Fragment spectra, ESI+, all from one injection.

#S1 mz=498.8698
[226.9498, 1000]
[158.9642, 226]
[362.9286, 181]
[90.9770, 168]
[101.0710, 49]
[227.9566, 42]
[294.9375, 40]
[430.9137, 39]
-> Likely inorganic or metal-containing ion. Estimated probability 0.80. Eluted at 10.8 min.

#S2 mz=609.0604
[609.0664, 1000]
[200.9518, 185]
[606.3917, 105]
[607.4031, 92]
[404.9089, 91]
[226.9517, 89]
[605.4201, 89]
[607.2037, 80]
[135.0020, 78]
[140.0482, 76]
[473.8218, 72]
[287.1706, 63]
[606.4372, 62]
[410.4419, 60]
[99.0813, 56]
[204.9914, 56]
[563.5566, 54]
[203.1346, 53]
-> Small ions: 99.0813 C6H11O+. Eluted at 9.5 min.

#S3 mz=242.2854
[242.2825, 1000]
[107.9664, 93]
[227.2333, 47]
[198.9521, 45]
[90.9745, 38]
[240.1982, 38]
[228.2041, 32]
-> Tentative composition C16H36N+. A better scan would help confirm this. Eluted at 9.6 min.

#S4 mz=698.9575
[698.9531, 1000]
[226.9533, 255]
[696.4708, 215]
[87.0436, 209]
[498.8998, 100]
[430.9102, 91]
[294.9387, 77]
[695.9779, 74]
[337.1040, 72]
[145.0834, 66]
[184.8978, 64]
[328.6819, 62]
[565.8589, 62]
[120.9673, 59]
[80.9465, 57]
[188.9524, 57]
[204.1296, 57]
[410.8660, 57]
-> Likely inorganic or metal-containing ion. Estimated probability 0.65. Eluted at 8.4 min.

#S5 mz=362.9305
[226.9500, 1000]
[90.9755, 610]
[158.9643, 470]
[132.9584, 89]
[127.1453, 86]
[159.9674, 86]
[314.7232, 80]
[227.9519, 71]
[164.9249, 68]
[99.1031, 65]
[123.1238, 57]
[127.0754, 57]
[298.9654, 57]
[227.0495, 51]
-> Likely inorganic or metal-containing ion. Estimated probability 0.80. Eluted at 8.4 min.

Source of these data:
Mass spectrometer: maXis
Study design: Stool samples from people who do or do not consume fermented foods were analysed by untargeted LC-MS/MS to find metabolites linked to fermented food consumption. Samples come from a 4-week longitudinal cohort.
Run type: blank
Study: Danone fermentation study
